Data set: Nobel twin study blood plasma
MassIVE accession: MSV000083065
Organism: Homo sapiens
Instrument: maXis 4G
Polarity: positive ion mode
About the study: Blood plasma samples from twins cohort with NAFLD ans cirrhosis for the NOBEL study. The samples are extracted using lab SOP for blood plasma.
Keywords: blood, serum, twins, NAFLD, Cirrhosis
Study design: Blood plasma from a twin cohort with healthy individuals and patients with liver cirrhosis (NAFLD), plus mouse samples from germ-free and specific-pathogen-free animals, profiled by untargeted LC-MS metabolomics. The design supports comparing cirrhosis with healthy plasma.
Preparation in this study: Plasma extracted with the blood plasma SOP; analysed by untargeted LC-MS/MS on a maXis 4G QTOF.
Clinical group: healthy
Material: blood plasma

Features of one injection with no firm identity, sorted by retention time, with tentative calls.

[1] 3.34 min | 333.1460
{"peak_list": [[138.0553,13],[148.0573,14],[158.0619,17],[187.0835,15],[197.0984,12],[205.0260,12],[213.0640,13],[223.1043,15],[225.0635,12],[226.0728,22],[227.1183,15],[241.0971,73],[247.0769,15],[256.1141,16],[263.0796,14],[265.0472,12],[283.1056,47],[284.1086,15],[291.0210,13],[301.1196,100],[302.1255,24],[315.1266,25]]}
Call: Ion formula C17H21N2O5+; adduct and structure open. This scan alone may not settle the call.

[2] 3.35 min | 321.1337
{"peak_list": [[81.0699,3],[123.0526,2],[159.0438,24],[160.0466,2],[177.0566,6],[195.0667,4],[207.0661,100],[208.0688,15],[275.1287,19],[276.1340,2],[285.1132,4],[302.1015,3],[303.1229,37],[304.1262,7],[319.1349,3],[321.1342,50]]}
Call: [M+H]+ of C17H20O6, probably mycophenolic acid, COc1c(C)c2c(c(O)c1CC=C(C)CCC(=O)O)C(=O)OC2. Likely class: Isocoumarans.
Structure candidates for C17H20O6 [M+H]+, most likely first: mycophenolic acid, COc1c(C)c2c(c(O)c1CC=C(C)CCC(=O)O)C(=O)OC2, p=76% | COc1c(C)c2c(c(O)c1CC=C(C)CCC(=O)O)CC(=O)O2, p=4% | other, p=20%
Peak assignments: m/z 321.1342 C17H21O6+ precursor | m/z 303.1229 C17H19O5+ (loss of H2O) | m/z 285.1132 C17H17O4+ (loss of 2 H2O) | m/z 275.1287 C16H19O4+ (loss of CH2O2) | m/z 207.0661 C11H11O4+ | m/z 159.0438 C10H7O2+

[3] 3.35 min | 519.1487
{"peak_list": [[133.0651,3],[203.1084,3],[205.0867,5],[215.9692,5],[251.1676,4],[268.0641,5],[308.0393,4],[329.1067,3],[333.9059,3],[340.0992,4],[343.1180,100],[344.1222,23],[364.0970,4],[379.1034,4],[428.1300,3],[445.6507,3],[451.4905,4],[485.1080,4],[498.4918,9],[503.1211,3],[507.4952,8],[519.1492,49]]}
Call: C23H28NaO12+; most likely C23H28O12 as [M+Na]+. No structure assigned.
Structure candidates for C23H28O12 [M+Na]+, most likely first: mycophenolic acid acyl glucuronide, COc1c(C)c2c(c(O)c1CC=C(C)CCC(=O)OC1OC(C(=O)O)C(O)C(O)C1O)C(=O)OC2, p=25% | mycophenolic acid glucuronide, COc1c(C)c2c(c(OC3OC(C(=O)O)C(O)C(O)C3O)c1CC=C(C)CCC(=O)O)C(=O)OC2, p=9% | other, p=66%
Peak assignments: m/z 519.1492 C23H28NaO12+ precursor | m/z 343.1180 C19H19O6+ | m/z 205.0867 C12H13O3+

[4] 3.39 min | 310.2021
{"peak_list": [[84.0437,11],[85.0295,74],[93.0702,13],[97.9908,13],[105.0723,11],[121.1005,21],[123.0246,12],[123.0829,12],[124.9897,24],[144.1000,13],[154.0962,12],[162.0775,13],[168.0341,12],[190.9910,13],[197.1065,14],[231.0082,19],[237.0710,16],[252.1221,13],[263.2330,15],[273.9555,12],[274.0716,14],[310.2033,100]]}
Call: Ion formula probably C17H28NO4+.

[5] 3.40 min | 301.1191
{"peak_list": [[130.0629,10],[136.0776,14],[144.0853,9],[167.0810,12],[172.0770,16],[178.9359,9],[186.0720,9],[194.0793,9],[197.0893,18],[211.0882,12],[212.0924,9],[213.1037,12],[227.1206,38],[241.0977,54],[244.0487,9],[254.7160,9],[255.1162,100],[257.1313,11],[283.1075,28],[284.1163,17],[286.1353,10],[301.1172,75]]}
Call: Ion formula C16H17N2O4+; adduct and structure open.

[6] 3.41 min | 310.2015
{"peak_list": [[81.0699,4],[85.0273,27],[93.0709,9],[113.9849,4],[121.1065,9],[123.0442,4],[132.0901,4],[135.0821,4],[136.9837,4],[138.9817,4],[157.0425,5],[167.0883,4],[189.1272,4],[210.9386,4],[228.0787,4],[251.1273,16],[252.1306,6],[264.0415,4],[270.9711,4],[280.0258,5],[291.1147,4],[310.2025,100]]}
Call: Ion formula probably C17H28NO4+.

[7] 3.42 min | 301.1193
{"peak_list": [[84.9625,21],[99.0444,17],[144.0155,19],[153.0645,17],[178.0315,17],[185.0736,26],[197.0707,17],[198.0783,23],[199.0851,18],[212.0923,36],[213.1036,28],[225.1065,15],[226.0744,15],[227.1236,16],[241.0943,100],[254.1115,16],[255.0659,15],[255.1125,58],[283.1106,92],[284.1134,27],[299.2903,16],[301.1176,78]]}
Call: Ion formula probably C16H17N2O4+.

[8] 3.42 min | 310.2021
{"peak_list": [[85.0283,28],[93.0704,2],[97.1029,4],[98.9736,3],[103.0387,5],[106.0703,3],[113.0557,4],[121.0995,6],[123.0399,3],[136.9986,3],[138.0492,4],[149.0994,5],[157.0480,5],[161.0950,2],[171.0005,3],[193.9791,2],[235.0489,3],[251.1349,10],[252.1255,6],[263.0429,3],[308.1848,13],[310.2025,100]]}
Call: Ion formula C17H28NO4+; adduct and structure open.

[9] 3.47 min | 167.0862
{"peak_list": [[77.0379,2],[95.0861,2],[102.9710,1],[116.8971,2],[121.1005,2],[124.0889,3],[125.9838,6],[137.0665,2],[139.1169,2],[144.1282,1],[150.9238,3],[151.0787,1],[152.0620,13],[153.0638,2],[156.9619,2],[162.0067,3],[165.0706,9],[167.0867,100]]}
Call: Ion formula C13H11+; adduct and structure open.

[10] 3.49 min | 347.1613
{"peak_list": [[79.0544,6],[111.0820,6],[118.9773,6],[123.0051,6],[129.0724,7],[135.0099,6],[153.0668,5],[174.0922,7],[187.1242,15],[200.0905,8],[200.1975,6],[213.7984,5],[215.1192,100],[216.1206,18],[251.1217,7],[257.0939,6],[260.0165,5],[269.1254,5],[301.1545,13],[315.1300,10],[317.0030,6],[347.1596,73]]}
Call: Ion formula probably C18H23N2O5+.
Peak assignments: m/z 347.1596 C18H23N2O5+ precursor | m/z 301.1545 C17H21N2O3+ (loss of CH2O2) | m/z 215.1192 C13H15N2O+ | m/z 187.1242 C12H15N2+ | m/z 174.0922 C11H12NO+ | m/z 153.0668 C7H9N2O2+ | m/z 79.0544 C6H7+

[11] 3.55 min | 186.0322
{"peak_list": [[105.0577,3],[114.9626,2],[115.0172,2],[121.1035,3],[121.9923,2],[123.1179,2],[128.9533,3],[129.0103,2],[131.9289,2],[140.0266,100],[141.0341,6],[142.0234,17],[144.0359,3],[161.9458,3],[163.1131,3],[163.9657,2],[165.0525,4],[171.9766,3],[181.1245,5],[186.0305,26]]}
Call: [M+H]+ of C8H8ClNO2; a weak lead is 2-(4-chloroanilino)acetic acid, O=C(O)CNc1ccc(Cl)cc1 or something close to it.
Structure candidates for C8H8ClNO2 [M+H]+, most likely first: 2-(4-chloroanilino)acetic acid, O=C(O)CNc1ccc(Cl)cc1, p=39% | other, p=61%
Peak assignments: m/z 186.0305 C8H9ClNO2+ precursor | m/z 140.0266 C7H7ClN+ (loss of CH2O2)

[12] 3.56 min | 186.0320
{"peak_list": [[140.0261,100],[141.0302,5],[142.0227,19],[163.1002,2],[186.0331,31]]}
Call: [M+H]+ of C8H8ClNO2; a weak lead is 2-(4-chloroanilino)acetic acid, O=C(O)CNc1ccc(Cl)cc1 or something close to it.
Structure candidates for C8H8ClNO2 [M+H]+, most likely first: 2-(4-chloroanilino)acetic acid, O=C(O)CNc1ccc(Cl)cc1, p=40% | other, p=60%
Peak assignments: m/z 186.0331 C8H9ClNO2+ precursor | m/z 140.0261 C7H7ClN+ (loss of CH2O2)

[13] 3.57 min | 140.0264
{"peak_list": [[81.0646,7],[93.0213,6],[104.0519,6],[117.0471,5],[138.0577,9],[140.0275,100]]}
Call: Ion formula C7H7ClN+; adduct and structure open. Possibly formed in the source.

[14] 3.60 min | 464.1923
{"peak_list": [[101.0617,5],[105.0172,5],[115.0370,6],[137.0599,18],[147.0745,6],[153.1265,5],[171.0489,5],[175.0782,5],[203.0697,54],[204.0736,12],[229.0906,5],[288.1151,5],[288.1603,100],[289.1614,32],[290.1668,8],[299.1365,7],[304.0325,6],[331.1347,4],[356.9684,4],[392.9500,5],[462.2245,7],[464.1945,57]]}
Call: Ion formula probably C23H30NO9+. This scan alone may not settle the call.
Peak assignments: m/z 464.1945 C23H30NO9+ precursor | m/z 331.1347 C22H19O3+ | m/z 288.1603 C17H22NO3+ | m/z 203.0697 C12H11O3+ | m/z 137.0599 C8H9O2+

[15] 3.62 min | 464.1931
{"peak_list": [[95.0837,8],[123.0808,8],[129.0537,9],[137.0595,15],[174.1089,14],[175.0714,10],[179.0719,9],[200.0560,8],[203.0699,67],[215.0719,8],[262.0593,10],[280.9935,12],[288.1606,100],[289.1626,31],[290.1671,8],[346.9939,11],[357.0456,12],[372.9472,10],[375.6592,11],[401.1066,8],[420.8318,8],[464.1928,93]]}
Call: Ion formula probably C23H30NO9+.
Peak assignments: m/z 464.1928 C23H30NO9+ precursor | m/z 288.1606 C17H22NO3+ | m/z 203.0699 C12H11O3+ | m/z 200.0560 C8H10NO5+ | m/z 137.0595 C8H9O2+ | m/z 123.0808 C8H11O+

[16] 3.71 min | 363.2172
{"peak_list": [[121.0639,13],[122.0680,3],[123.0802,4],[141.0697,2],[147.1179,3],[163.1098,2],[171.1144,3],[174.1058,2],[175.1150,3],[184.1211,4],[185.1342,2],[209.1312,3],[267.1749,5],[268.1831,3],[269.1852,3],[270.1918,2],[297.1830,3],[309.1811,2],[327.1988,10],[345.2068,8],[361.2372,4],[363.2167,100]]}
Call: C21H31O5+; most likely C21H30O5 as [M+H]+. No structure assigned.

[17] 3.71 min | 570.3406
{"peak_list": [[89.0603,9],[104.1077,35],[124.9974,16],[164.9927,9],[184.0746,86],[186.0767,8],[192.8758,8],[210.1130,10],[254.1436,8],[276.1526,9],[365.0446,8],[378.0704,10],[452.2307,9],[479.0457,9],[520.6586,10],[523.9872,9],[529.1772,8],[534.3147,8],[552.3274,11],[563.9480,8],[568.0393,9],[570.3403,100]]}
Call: By mass alone: 104.1077 C5H14NO+, 89.0603 C4H9O2+. Commonly read as 104.1077 (choline), though other structures fit. Formula: undetermined. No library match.

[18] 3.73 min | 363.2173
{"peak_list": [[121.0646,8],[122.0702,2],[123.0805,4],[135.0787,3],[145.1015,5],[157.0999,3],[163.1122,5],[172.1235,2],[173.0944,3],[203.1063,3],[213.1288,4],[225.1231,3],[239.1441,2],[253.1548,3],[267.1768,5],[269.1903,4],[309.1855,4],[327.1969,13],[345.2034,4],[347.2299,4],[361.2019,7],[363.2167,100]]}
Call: [M+H]+ of C21H30O5; a weak lead is Hydrocortisone, CC12CCC(=O)C=C1CCC1C2C(O)CC2(C)C1CCC2(O)C(=O)CO or something close to it.

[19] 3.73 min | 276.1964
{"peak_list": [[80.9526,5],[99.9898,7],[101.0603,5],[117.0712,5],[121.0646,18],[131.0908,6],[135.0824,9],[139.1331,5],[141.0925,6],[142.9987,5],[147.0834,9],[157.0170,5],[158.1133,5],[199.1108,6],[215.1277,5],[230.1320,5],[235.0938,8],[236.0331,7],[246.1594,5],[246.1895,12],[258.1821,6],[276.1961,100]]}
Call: Ion formula probably C17H26NO2+.

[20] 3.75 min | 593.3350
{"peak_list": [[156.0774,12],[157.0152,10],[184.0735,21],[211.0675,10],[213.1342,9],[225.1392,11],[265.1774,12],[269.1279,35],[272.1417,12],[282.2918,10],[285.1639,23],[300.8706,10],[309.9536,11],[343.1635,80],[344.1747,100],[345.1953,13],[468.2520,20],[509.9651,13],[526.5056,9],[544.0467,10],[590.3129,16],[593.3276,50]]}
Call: C33H45N4O6+; most likely C33H44N4O6 as [M+H]+. No structure assigned. This scan alone may not settle the call.
Structure candidates for C33H44N4O6 [M+H]+, most likely first: CCC1=C(C)C(=O)NC1CC1=NC(=Cc2[nH]c(CC3NC(=O)C(CC)C3C)c(C)c2CCC(=O)O)C(CCC(=O)O)=C1C (in silico), p=10% | CCC=C(C)C(Cc1[nH]c(C=C2N=C(CC3NC(=O)C(C)=C3CC)C(C)=C2CCC(=O)O)c(CCC(=O)O)c1C)NC=O, p=3% | other, p=87%
Peak assignments: m/z 593.3276 C33H45N4O6+ precursor | m/z 345.1953 C23H25N2O+ | m/z 344.1747 C22H22N3O+ | m/z 343.1635 C14H23N4O6+ | m/z 285.1639 C22H21+ | m/z 282.2918 C17H36N3+ | m/z 272.1417 C17H20O3+• | m/z 269.1279 C16H17N2O2+ | m/z 265.1774 C11H25N2O5+ | m/z 225.1392 C15H17N2+ | m/z 213.1342 C9H17N4O2+ | m/z 211.0675 C4H11N4O6+ | m/z 184.0735 C9H12O4+• | m/z 156.0774 C6H10N3O2+

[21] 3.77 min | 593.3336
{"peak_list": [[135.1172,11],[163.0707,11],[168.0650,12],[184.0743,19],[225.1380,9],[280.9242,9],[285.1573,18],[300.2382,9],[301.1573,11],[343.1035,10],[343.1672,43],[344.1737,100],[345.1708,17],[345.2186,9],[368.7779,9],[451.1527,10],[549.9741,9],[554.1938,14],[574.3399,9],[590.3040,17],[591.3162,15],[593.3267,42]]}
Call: C33H45N4O6+; most likely C33H44N4O6 as [M+H]+. No structure assigned. This scan alone may not settle the call.
Structure candidates for C33H44N4O6 [M+H]+, most likely first: CCC1=C(C)C(=O)NC1CC1=NC(=Cc2[nH]c(CC3NC(=O)C(CC)C3C)c(C)c2CCC(=O)O)C(CCC(=O)O)=C1C (in silico), p=10% | CCC=C(C)C(Cc1[nH]c(C=C2N=C(CC3NC(=O)C(C)=C3CC)C(C)=C2CCC(=O)O)c(CCC(=O)O)c1C)NC=O, p=3% | other, p=87%
Peak assignments: m/z 345.2186 C20H29N2O3+ | m/z 344.1737 C19H24N2O4+• | m/z 343.1672 C19H23N2O4+ | m/z 343.1035 C16H15N4O5+ | m/z 301.1573 C20H19N3+• | m/z 225.1380 C15H17N2+ | m/z 184.0743 C10H8N4+• | m/z 168.0650 C8H10NO3+ | m/z 163.0707 C5H11N2O4+ | m/z 135.1172 C10H15+

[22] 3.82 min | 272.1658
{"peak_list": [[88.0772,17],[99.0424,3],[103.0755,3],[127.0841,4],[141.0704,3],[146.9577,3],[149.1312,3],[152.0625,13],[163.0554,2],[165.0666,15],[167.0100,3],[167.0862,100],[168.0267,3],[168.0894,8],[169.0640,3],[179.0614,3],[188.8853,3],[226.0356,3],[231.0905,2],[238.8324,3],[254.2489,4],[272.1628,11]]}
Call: Ion formula probably C17H22NO2+. This scan alone may not settle the call.
Peak assignments: m/z 272.1628 C17H22NO2+ precursor | m/z 167.0862 C13H11+ | m/z 152.0625 C12H8+•
